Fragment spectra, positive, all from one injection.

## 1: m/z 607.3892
495.2645 <100> "C30H40O4P+"; 551.3276 <27> "C34H48O4P+"; 439.2021 <23> "C26H32O4P+"; 607.3901 <2> "C38H56O4P+ precursor"; 383.1398 <2>
Interpretation: Likely formula C38H55O4P ([M+H]+, ion C38H56O4P+). Likely class: Organic phosphoric acids and derivatives. Estimated probability 0.88. Eluted at 55.5 min.
Chance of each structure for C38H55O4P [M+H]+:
CC(C)(C)c1ccc(OP(=O)(Oc2ccc(C(C)(C)C)cc2C(C)(C)C)Oc2ccc(C(C)(C)C)cc2C(C)(C)C)cc1 (in silico) 0.16
(2-tert-butylphenyl) bis(2,4-ditert-butylphenyl) phosphate, CC(C)(C)c1ccc(OP(=O)(Oc2ccccc2C(C)(C)C)Oc2ccc(C(C)(C)C)cc2C(C)(C)C)c(C(C)(C)C)c1 0.04
none of these 0.80

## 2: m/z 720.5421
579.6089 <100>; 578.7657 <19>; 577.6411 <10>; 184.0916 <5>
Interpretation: Ion formula probably C39H77NO8P+. The selected precursor is its M+2 isotope peak. Eluted at 56.6 min.

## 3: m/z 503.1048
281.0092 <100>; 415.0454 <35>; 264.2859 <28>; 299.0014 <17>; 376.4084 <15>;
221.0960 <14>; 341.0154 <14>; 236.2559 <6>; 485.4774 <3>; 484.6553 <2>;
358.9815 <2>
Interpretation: Reads as siloxane background ion. A better scan would help confirm this. Estimated probability 0.93. Eluted at 56.5 min.

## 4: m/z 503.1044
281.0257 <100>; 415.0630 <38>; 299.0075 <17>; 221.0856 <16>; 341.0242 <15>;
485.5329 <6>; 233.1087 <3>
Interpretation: Reads as siloxane background ion. A better scan would help confirm this. Estimated probability 0.93. Eluted at 55.5 min.

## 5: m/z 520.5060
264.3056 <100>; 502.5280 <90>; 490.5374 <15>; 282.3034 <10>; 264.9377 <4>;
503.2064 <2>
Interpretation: Ion formula C34H66NO2+; adduct and structure open. A better scan would help confirm this. Much of the strong signal is not assigned to this ion. Eluted at 56.2 min.

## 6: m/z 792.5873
651.5205 <100>; 184.0651 <30>; 607.5566 <20>; 734.5803 <6> "C44H81NO5P+"; 606.6089 <5>;
732.5626 <3>; 605.5859 <3>; 526.3334 <3>
Interpretation: Probably PC 38:4, C46H84NO8P, as [M+H-H2O]+. A better scan would help confirm this. Estimated probability 0.71. Eluted at 55.7 min.

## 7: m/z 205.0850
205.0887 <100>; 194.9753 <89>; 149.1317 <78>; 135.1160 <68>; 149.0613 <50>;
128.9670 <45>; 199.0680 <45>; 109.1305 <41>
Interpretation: Ion formula probably C12H13O3+. A better scan would help confirm this. Eluted at 55.9 min.

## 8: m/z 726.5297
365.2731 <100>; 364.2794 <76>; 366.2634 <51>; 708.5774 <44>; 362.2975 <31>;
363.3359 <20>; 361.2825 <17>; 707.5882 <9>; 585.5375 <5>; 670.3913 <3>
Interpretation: Ion formula probably C41H75NO7P+. The selected precursor is its M+2 isotope peak. Eluted at 55.4 min.

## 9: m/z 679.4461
455.1970 <100> "C26H32O5P+"; 511.2594 <72> "C30H40O5P+"; 399.1347 <40> "C22H24O5P+"; 567.3215 <8> "C34H48O5P+"; 459.2650 <7> "C27H40O4P+";
343.0717 <6> "C18H16O5P+"; 403.2025 <4> "C23H32O4P+"
Interpretation: Likely formula C42H63O5P ([M+H]+, ion C42H64O5P+). Estimated probability 0.77. Eluted at 56.7 min.

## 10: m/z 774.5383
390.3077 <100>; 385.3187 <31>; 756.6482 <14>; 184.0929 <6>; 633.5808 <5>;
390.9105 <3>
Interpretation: Ion formula C45H77NO7P+; adduct and structure open. A better scan would help confirm this. Eluted at 55.6 min.

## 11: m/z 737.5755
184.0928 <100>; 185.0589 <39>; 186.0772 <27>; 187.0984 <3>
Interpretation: Ion formula probably C39H82N2O8P+. A better scan would help confirm this. Eluted at 55.3 min.

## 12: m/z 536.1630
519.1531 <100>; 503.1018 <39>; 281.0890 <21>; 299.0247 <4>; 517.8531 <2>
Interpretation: Reads as siloxane background ion. A better scan would help confirm this. Estimated probability 0.93. Eluted at 55.4 min.

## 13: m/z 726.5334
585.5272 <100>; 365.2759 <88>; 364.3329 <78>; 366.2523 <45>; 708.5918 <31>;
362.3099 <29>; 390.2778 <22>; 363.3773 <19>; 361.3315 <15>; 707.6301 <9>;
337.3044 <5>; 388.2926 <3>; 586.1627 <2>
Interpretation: Ion formula probably C41H75NO7P+. The selected precursor is its M+2 isotope peak. Eluted at 56.4 min.

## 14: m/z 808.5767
184.0730 <100>; 625.5147 <98>; 146.9815 <65> "C2H5NaO4P+"; 749.5070 <52> "C41H75NaO8P+"; 603.5330 <37>;
808.5812 <30> "C44H84NNaO8P+ precursor"; 467.2526 <5> "C23H41NaO6P+"; 124.9994 <2>
Interpretation: Ion formula probably C44H84NNaO8P+. Likely class: Glycerophospholipids. Estimated probability 0.77. Eluted at 56.4 min.

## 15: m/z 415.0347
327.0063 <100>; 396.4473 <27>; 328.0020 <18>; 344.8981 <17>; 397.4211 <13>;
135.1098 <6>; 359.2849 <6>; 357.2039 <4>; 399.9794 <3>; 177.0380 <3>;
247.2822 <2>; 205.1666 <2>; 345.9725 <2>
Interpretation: Reads as inorganic or metal-containing ion. A better scan would help confirm this. Estimated probability 0.78. Eluted at 55.6 min.

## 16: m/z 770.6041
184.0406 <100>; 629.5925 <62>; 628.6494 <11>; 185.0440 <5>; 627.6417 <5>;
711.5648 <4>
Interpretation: Ion formula probably C44H85NO7P+. Eluted at 56.3 min.

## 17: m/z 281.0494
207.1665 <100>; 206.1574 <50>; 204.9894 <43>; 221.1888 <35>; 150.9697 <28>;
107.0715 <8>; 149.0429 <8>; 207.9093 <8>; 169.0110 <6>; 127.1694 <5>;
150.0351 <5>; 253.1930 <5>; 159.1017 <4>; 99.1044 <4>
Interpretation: Ion formula probably C13H14ClN2OS+. A better scan would help confirm this. Eluted at 55.7 min.

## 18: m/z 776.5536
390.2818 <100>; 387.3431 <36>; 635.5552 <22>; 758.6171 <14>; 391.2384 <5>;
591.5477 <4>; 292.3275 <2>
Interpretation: Ion formula C45H79NO7P+; adduct and structure open. A better scan would help confirm this. Eluted at 56.2 min.

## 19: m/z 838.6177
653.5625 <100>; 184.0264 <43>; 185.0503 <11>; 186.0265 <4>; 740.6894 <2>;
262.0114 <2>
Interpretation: Ion formula probably C48H87NO8P+. The selected precursor is its M+2 isotope peak. Estimated probability 0.62. Eluted at 56.0 min.

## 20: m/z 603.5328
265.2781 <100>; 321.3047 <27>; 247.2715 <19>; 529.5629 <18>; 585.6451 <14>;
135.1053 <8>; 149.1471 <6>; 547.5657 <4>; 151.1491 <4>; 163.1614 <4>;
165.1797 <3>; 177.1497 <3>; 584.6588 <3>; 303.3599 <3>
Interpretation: Ion formula probably C39H71O4+. Eluted at 56.9 min.

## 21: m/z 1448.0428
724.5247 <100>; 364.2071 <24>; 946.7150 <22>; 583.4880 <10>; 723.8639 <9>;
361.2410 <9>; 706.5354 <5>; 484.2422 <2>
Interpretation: Ion formula probably C82H149N2O14P2+. This ion alone may not settle the call. Much of the strong signal is not assigned to this ion. Eluted at 56.1 min.

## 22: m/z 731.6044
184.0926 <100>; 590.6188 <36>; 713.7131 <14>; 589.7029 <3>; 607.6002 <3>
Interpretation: Ion formula C41H84N2O6P+; adduct and structure open. A better scan would help confirm this. Eluted at 55.7 min.

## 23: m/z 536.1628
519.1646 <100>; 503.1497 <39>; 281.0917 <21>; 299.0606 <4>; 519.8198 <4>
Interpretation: Reads as siloxane background ion. A better scan would help confirm this. Estimated probability 0.93. Eluted at 56.4 min.

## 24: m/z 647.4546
535.3323 <100> "C34H48O3P+"; 591.3944 <18> "C38H56O3P+"; 479.2695 <15> "C30H40O3P+"
Interpretation: [M+H]+ of C42H63O3P, probably Irgafos 168, CC(C)(C)c1ccc(OP(Oc2ccc(C(C)(C)C)cc2C(C)(C)C)Oc2ccc(C(C)(C)C)cc2C(C)(C)C)c(C(C)(C)C)c1. Likely class: Benzene and substituted derivatives. Estimated probability 0.83. Eluted at 56.8 min.
Chance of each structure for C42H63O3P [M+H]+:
Irgafos 168, CC(C)(C)c1ccc(OP(Oc2ccc(C(C)(C)C)cc2C(C)(C)C)Oc2ccc(C(C)(C)C)cc2C(C)(C)C)c(C(C)(C)C)c1 0.83
none of these 0.17

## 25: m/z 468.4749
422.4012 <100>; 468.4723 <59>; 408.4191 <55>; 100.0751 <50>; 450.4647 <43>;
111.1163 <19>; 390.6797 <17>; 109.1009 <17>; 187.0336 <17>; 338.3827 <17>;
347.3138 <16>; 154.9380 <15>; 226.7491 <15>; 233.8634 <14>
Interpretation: Neutral losses: H2O to 450.4647. Low-mass fragments fit 111.1163 C8H15+, 109.1009 C8H13+. Eluted at 56.0 min.

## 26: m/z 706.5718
184.0369 <100> "C4H11NO5P+"; 266.2547 <41>; 268.2702 <2>; 420.3588 <2>
Interpretation: A weak lead: PC O-31:0, C39H80NO7P, [M+H]+. A better scan would help confirm this. Estimated probability 0.67. Eluted at 56.0 min.

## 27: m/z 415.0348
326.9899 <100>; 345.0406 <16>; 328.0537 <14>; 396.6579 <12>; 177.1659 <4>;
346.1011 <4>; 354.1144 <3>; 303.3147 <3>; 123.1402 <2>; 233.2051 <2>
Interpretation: Reads as inorganic or metal-containing ion. A better scan would help confirm this. Estimated probability 0.78. Eluted at 56.6 min.

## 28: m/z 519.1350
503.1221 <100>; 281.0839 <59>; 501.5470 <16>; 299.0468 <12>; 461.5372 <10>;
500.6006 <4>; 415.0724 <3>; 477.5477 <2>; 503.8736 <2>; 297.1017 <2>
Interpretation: Reads as siloxane background ion. A better scan would help confirm this. Estimated probability 0.93. Eluted at 56.5 min.

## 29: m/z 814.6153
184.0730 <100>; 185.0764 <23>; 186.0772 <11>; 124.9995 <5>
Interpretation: Probably PC 38:3, C46H86NO8P, as [M+H]+. The selected precursor is its M+2 isotope peak. Estimated probability 0.87. Eluted at 56.8 min.

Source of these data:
Species: Homo sapiens
MS platform: LTQ Orbitrap Velos
Study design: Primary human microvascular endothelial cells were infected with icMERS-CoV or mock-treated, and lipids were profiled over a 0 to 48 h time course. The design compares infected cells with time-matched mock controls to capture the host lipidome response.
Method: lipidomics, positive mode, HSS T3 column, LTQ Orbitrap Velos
Time: 12 h
Treatment: mock infection
Extract: MPLEx chloroform phase (lipids)
Material: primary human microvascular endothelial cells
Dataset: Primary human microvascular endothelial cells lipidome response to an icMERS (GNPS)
